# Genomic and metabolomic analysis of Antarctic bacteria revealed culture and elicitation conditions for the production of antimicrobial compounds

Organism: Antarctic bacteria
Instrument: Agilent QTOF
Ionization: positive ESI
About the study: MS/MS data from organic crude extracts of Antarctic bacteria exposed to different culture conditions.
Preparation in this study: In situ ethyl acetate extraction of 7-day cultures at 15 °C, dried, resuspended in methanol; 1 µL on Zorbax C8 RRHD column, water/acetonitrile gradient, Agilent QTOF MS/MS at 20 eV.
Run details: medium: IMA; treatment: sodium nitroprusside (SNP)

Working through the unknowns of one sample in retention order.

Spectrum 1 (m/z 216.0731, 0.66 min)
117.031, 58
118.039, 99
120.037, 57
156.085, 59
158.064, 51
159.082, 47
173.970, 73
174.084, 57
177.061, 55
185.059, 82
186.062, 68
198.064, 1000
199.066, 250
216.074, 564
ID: Formula candidates: C9H11N3NaO2+ (score 0.08, explains 50%).

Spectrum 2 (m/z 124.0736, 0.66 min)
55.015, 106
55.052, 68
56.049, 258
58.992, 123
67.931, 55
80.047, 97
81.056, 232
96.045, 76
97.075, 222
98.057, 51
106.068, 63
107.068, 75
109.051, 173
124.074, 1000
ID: Low-mass fragments fit 56.049 C3H6N+.

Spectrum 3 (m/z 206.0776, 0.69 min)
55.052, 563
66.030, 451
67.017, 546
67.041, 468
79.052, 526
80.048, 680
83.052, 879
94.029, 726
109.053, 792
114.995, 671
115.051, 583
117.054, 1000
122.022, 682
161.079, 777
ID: Low-mass fragments fit 117.054 C5H9O3+.

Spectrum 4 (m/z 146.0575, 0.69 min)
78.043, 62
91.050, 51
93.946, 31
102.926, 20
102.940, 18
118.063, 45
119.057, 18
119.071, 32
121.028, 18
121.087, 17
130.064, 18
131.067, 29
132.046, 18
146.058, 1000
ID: Composition C7H9NNaO+; not identified further. This scan alone may not settle the call.

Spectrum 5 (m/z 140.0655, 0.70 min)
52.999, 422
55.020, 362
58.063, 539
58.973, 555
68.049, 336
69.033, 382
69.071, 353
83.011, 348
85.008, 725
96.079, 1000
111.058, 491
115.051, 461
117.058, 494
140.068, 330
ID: Low-mass fragments fit 69.071 C5H9+.

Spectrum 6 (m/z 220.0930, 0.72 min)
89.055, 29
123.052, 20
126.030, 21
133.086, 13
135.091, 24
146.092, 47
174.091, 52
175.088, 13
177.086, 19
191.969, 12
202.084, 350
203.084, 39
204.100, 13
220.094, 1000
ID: Precursor loses H2O to 202.084, C2H2O3 to 146.092.

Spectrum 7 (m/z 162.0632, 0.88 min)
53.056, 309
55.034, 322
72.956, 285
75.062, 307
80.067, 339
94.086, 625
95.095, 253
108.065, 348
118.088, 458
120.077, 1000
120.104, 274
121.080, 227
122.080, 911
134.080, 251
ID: Low-mass fragments fit 108.065 C3H10NO3+.

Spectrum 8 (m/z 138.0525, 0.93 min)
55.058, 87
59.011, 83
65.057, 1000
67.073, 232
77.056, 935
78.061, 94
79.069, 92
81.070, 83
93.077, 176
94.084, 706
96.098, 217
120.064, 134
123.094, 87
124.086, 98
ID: Low-mass fragments fit 59.011 C2H3O2+.

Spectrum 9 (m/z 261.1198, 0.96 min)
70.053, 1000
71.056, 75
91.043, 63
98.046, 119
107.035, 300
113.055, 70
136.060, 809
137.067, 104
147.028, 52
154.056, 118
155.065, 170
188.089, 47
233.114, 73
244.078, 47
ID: Tentatively cyclo(tyrosyl-prolyl), O=C1NC(Cc2ccc(O)cc2)C(=O)N2CCCC12 or a related isomer (C14H16N2O3, [M+H]+). This scan alone may not settle the call. Estimated probability 0.51.
Possible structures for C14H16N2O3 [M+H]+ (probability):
cyclo(tyrosyl-prolyl), O=C1NC(Cc2ccc(O)cc2)C(=O)N2CCCC12 51%
none of these 49%

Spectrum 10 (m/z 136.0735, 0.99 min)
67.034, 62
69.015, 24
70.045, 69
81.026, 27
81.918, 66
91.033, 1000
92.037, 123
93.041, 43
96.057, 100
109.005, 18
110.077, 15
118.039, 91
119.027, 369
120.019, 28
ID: Best ion formula, uncertain: C6H11NNaO+. This ion alone may not settle the call. Some main peaks are unassigned, so the spectrum may be mixed.

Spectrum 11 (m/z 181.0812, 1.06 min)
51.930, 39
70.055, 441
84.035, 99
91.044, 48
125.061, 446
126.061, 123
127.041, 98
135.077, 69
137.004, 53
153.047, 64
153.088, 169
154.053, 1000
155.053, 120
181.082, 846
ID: Precursor loses CO to 153.088.

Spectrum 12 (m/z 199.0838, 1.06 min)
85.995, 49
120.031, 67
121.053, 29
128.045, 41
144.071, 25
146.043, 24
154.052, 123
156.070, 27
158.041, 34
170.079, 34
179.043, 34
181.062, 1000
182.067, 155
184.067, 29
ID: Best ion formula, uncertain: C12H11N2O+. This scan alone may not settle the call. Some main peaks are unassigned, so the spectrum may be mixed.

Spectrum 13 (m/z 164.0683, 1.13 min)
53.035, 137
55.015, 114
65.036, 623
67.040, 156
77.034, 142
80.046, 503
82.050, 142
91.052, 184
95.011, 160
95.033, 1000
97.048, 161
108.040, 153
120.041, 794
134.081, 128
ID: Composition C9H10NO2+; not identified further. This scan alone may not settle the call. Some main peaks are unassigned, so the spectrum may be mixed.

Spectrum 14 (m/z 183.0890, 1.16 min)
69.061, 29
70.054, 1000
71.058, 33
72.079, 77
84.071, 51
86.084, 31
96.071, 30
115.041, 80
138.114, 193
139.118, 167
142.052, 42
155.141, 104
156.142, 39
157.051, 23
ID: [M+H]+ of C12H10N2; best candidate, uncertain: Harman, Cc1nccc2c1[nH]c1ccccc12. This scan alone may not settle the call. Estimated probability 0.52.
Possible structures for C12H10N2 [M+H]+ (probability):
Harman, Cc1nccc2c1[nH]c1ccccc12 52%
Marinoquinoline A, Cc1nc2ccccc2c2cc[nH]c12 5%
Cc1[nH]ccc2c3ccccc3nc1-2 (in silico) 3%
none of these 40%

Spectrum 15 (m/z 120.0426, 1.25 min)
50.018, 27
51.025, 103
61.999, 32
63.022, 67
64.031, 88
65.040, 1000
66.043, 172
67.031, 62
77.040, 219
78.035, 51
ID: Composition C7H6NO+; not identified further. This scan alone may not settle the call. Estimated probability 0.92.

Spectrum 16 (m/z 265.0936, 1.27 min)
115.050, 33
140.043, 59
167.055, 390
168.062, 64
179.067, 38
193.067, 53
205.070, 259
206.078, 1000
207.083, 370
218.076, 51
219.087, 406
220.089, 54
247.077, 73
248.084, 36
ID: Best ion formula, uncertain: C16H13N2O2+. This scan alone may not settle the call. Some main peaks are unassigned, so the spectrum may be mixed.

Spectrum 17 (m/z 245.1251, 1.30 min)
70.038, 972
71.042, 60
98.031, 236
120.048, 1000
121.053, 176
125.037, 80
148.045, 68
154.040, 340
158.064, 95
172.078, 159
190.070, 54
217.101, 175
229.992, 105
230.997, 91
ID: Best ion formula, uncertain: C14H17N2O2+. This scan alone may not settle the call. Some main peaks are unassigned, so the spectrum may be mixed.

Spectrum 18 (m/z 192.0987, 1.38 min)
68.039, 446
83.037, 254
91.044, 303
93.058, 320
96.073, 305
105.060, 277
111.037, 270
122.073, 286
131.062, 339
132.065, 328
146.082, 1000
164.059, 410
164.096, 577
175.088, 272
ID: Low-mass fragments fit 132.065 C5H10NO3+.

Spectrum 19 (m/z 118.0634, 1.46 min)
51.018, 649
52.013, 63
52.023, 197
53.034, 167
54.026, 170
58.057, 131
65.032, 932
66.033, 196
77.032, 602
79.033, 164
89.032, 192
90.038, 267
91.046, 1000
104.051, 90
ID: Best ion formula, uncertain: C8H8N+. This scan alone may not settle the call. Some main peaks are unassigned, so the spectrum may be mixed.

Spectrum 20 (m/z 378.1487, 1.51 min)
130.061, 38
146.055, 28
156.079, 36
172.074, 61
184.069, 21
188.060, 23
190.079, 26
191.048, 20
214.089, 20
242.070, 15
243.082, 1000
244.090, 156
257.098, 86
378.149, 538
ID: Formula candidates: C18H24N3O4S+ (score 0.12, explains 92%).

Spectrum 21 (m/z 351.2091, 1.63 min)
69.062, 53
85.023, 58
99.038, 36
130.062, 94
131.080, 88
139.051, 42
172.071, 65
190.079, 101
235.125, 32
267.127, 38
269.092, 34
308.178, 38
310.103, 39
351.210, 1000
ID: No confident match or formula.

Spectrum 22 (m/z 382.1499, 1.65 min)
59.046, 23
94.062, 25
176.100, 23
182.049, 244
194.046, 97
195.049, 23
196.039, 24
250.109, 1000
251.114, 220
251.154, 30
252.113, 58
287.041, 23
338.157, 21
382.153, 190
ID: Best ion formula, uncertain: C16H24N5O4S+. Estimated probability 0.73.
Possible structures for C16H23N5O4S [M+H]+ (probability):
CSc1nc(NCC=C(C)C)c2ncn(C3OC(CO)C(O)C3O)c2n1 23%
C=C(C)CCNc1nc(SC)nc2c1ncn2C1OC(CO)C(O)C1O 14%
CSc1nc(NC=CC(C)C)c2ncn(C3OC(CO)C(O)C3O)c2n1 3%
none of these 60%

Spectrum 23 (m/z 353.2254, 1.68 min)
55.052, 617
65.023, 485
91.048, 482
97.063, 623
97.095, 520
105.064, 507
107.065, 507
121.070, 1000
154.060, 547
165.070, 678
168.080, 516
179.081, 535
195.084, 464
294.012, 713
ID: Low-mass fragments fit 105.064 C3H9N2O2+.

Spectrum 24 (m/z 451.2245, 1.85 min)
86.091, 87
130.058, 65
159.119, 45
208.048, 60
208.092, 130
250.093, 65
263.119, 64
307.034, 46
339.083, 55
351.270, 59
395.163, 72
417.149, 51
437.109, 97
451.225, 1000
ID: Best ion formula, uncertain: C22H36NaO8+. This ion alone may not settle the call.

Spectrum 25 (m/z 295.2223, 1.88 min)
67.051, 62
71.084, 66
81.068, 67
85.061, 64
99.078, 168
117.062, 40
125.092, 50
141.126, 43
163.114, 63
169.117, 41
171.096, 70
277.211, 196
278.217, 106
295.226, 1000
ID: Composition C18H31O3+; not identified further. This scan alone may not settle the call.

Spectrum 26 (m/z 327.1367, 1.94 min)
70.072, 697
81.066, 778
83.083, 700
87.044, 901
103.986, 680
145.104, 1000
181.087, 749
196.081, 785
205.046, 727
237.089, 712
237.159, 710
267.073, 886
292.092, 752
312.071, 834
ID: Low-mass fragments fit 87.044 C4H7O2+.

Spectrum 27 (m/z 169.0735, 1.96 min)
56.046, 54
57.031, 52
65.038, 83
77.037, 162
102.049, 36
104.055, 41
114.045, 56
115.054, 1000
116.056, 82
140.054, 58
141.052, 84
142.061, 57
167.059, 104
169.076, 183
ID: [M+H]+ of C11H8N2; probably 5-Carboline, c1ccc2c(c1)[nH]c1ccncc12 or a near isomer. Estimated probability 0.72.
Possible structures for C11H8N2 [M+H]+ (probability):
Norharman, c1ccc2c(c1)[nH]c1cnccc12 30%
5-Carboline, c1ccc2c(c1)[nH]c1ccncc12 5%
none of these 65%

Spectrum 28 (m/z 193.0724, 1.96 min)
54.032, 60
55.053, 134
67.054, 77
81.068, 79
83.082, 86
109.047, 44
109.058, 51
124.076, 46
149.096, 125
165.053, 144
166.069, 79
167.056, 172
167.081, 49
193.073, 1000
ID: Low-mass fragments fit 124.076 C7H10NO+, 55.053 C4H7+.

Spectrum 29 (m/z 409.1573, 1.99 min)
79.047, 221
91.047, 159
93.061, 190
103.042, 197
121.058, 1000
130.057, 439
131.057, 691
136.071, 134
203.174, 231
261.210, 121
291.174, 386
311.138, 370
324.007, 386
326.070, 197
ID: Best ion formula, uncertain: C22H26NaO6+. This scan alone may not settle the call. Some main peaks are unassigned, so the spectrum may be mixed.
